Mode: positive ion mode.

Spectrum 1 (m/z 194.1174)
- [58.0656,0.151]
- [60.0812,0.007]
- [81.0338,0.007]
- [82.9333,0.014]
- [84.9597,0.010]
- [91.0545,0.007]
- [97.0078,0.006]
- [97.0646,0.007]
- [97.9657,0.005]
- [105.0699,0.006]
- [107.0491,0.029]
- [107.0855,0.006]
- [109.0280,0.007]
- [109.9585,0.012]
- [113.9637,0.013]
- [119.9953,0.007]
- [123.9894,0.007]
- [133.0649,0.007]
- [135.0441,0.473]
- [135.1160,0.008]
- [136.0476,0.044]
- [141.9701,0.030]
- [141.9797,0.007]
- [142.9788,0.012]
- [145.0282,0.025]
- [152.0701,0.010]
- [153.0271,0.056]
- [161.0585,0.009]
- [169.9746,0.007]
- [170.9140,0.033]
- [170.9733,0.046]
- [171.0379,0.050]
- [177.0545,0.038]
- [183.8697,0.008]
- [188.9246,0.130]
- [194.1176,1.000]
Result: Tentatively (4-carboxyphenyl)methyl-trimethylazanium, C[N+](C)(C)Cc1ccc(C(=O)O)cc1 (C11H16NO2, [M]+). Eluted at 3 s.
Ranked candidates for C11H16NO2 [M]+: (4-carboxyphenyl)methyl-trimethylazanium, C[N+](C)(C)Cc1ccc(C(=O)O)cc1 0.63; (3-carboxyphenyl)methyl-trimethylazanium, C[N+](C)(C)Cc1cccc(C(=O)O)c1 0.03; other 0.34
Peak assignments: 58.0656 C3H8N+; 107.0491 C7H7O+ (C4H9NO lost); 135.0441 C8H7O2+ (C3H9N lost); 194.1176 C11H16NO2+ (precursor)

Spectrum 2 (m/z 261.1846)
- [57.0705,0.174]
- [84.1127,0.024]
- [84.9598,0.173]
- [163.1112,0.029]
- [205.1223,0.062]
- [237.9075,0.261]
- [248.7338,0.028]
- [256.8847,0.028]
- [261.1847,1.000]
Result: Ion formula probably C17H25O2+. A better scan would help confirm this. Eluted at 3 s.

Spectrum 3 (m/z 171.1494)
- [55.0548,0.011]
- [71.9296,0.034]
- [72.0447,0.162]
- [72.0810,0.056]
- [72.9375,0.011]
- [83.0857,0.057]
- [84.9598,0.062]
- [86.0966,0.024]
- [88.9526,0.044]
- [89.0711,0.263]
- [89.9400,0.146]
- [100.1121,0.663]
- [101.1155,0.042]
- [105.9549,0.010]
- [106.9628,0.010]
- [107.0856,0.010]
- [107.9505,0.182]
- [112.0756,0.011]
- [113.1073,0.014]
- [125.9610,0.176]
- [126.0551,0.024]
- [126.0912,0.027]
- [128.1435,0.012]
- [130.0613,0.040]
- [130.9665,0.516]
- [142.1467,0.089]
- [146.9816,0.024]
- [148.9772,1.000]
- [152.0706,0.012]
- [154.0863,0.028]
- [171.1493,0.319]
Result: C9H19N2O+; most likely C9H18N2O as [M+H]+. No structure assigned. Much of the strong signal is not assigned to this ion. Eluted at 4 s.

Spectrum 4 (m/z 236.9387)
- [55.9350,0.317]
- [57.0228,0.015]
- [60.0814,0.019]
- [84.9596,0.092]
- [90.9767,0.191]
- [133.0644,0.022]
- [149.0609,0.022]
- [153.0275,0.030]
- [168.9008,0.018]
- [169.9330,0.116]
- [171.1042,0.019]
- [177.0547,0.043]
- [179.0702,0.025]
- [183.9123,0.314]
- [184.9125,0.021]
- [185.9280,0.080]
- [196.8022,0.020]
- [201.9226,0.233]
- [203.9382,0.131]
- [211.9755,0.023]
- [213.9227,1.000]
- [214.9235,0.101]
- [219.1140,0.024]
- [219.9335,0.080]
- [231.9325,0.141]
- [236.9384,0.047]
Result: Likely inorganic or metal-containing ion. Eluted at 4 s.

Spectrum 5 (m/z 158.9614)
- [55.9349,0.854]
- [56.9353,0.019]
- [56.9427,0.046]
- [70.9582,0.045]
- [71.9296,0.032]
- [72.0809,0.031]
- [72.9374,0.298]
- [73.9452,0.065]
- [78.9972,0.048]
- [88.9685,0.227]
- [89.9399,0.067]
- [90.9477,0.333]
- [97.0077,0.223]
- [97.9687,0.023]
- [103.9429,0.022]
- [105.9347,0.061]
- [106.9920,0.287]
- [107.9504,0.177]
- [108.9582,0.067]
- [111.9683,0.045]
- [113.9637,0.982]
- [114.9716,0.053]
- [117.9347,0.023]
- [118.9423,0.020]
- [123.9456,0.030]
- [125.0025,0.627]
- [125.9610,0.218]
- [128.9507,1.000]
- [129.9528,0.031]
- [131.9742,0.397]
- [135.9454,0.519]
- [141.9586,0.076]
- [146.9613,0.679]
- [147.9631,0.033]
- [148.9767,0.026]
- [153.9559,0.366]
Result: Likely inorganic or metal-containing ion. Eluted at 5 s.

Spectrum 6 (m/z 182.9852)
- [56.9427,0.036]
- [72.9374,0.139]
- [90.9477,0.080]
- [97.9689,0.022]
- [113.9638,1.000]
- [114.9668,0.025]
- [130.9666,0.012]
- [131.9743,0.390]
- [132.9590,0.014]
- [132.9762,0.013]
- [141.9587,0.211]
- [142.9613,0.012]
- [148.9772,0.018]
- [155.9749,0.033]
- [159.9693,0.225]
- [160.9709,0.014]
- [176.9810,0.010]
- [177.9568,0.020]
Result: Likely inorganic or metal-containing ion. Eluted at 5 s.

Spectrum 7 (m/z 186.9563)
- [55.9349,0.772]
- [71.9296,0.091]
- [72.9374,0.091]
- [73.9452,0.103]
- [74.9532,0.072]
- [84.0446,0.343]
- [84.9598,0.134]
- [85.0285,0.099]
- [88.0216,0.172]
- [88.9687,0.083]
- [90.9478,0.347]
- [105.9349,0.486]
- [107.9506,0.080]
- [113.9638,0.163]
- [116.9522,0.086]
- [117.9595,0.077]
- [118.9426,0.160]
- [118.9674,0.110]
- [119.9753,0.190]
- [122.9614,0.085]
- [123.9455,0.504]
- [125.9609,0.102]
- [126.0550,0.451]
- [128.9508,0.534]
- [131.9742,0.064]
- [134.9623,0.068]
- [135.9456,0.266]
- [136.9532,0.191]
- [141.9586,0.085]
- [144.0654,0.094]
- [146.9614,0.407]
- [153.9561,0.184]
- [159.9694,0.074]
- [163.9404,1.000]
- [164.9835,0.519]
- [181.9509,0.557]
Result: Likely inorganic or metal-containing ion. Eluted at 5 s.

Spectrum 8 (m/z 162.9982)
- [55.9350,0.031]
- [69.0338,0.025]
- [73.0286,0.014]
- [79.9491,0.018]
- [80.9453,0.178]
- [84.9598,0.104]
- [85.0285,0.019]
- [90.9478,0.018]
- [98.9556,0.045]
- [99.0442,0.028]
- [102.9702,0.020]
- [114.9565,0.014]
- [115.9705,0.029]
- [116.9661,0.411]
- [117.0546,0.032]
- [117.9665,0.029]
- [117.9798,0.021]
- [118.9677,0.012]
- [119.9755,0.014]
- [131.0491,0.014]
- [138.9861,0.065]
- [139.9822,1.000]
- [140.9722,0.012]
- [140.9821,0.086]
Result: Likely inorganic or metal-containing ion. Eluted at 5 s.

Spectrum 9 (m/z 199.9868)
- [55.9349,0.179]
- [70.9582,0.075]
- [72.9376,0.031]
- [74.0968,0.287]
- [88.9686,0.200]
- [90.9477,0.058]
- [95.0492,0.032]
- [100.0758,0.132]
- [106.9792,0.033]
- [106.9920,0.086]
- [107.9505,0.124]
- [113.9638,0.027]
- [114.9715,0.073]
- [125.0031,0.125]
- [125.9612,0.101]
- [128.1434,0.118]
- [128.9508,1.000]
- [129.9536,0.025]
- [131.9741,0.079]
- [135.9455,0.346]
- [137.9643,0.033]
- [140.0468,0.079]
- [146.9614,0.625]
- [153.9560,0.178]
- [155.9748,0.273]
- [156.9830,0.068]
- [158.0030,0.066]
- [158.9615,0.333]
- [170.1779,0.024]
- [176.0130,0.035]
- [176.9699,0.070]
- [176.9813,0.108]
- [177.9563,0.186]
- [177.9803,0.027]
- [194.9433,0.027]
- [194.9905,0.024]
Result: Likely inorganic or metal-containing ion. Eluted at 5 s.

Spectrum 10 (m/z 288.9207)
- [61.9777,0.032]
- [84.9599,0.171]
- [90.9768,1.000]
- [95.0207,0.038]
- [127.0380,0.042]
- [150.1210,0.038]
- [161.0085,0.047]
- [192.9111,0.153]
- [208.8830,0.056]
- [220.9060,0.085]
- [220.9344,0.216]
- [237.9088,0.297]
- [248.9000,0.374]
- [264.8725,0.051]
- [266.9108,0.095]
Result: Likely inorganic or metal-containing ion. Eluted at 6 s.

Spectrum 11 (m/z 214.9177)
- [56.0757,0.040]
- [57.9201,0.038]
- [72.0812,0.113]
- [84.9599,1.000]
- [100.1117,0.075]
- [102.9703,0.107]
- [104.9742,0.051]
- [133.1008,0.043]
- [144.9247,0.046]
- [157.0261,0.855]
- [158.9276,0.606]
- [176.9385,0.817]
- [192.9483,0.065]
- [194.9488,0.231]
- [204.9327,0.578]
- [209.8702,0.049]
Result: Likely inorganic or metal-containing ion. Eluted at 8 s.

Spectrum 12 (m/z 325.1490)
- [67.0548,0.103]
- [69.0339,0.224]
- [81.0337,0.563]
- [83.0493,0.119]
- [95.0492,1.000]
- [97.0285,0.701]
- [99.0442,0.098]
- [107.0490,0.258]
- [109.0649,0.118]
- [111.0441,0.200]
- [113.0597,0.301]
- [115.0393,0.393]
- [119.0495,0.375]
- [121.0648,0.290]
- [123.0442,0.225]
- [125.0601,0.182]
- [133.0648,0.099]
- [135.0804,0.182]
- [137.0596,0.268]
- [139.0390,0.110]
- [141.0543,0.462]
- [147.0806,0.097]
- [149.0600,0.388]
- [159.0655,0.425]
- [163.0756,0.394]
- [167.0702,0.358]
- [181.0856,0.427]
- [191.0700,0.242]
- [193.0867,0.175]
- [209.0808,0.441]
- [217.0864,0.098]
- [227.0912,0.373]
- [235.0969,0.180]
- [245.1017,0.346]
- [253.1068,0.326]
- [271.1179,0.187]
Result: Ion formula probably C13H25O9+. Eluted at 13 s.
Peak assignments: 67.0548 C5H7+; 69.0339 C4H5O+; 81.0337 C5H5O+; 83.0493 C5H7O+; 95.0492 C6H7O+; 97.0285 C5H5O2+; 99.0442 C5H7O2+; 107.0490 C7H7O+; 109.0649 C7H9O+; 111.0441 C6H7O2+; 113.0597 C6H9O2+; 115.0393 C5H7O3+; 119.0495 C8H7O+; 121.0648 C8H9O+; 123.0442 C7H7O2+; 125.0601 C7H9O2+; 133.0648 C9H9O+; 135.0804 C9H11O+; 137.0596 C8H9O2+; 139.0390 C7H7O3+; 141.0543 C7H9O3+; 147.0806 C10H11O+; 149.0600 C9H9O2+; 159.0655 C7H11O4+; 163.0756 C10H11O2+; 167.0702 C9H11O3+; 181.0856 C10H13O3+; 191.0700 C11H11O3+; 193.0867 C11H13O3+; 209.0808 C11H13O4+; 227.0912 C11H15O5+ (C2H10O4 lost); 235.0969 C13H15O4+ (H10O5 lost); 245.1017 C11H17O6+ (C2H8O3 lost); 253.1068 C13H17O5+ (H8O4 lost); 271.1179 C13H19O6+ (3 H2O lost)

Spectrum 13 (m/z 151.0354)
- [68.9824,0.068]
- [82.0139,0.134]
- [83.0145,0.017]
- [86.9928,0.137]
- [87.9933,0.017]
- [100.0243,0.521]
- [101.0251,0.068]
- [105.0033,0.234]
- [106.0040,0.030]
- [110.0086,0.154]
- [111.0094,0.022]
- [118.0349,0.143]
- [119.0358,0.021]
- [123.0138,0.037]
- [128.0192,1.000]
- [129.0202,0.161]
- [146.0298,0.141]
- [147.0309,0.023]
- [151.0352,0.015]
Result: Likely magnesium adduct ion: MgC5H7N2O2+. Eluted at 14 s.

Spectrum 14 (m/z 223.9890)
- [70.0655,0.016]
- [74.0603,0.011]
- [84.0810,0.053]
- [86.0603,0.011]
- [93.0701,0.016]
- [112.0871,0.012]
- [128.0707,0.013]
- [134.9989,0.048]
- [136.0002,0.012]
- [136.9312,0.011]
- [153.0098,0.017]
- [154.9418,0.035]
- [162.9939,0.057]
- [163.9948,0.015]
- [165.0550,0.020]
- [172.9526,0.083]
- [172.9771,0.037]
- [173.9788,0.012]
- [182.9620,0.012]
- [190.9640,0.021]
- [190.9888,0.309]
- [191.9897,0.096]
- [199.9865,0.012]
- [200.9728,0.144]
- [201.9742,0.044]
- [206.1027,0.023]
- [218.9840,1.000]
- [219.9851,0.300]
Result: Likely metal adduct ion. Eluted at 14 s.

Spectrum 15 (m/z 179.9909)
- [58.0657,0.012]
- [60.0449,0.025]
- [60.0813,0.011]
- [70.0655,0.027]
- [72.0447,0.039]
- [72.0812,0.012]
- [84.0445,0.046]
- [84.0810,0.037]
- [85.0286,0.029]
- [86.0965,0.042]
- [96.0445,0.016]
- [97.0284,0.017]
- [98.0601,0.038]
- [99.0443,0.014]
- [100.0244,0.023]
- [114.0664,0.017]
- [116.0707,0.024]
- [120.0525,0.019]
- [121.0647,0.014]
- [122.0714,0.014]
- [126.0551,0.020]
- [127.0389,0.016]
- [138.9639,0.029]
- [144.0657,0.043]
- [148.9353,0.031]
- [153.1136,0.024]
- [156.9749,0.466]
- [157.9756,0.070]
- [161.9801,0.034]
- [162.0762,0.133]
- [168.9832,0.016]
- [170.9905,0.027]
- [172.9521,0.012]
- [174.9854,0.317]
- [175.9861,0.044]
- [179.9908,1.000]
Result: Ion formula probably C5H3NNaO5+. May be an in-source fragment. Eluted at 15 s.

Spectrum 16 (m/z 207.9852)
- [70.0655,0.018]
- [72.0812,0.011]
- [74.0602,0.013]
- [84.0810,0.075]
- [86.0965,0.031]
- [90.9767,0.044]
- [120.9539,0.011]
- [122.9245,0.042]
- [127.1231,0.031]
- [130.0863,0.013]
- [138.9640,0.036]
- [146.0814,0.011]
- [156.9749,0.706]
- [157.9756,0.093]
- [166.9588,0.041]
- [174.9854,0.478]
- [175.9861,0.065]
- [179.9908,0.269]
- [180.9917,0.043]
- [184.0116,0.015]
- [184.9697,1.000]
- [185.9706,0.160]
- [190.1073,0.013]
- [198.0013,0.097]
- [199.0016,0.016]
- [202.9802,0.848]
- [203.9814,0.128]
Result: Likely inorganic or metal-containing ion. Eluted at 15 s.

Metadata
Source: Mus musculus
Acquired on: Q Exactive
Preparation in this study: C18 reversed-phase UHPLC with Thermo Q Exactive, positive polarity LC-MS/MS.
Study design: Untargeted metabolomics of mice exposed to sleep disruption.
Strain: C57BL/6N
Treatment: sleep disruption (group not specified)
Method: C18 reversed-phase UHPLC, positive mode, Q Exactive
Data set: ONR MouseStudy
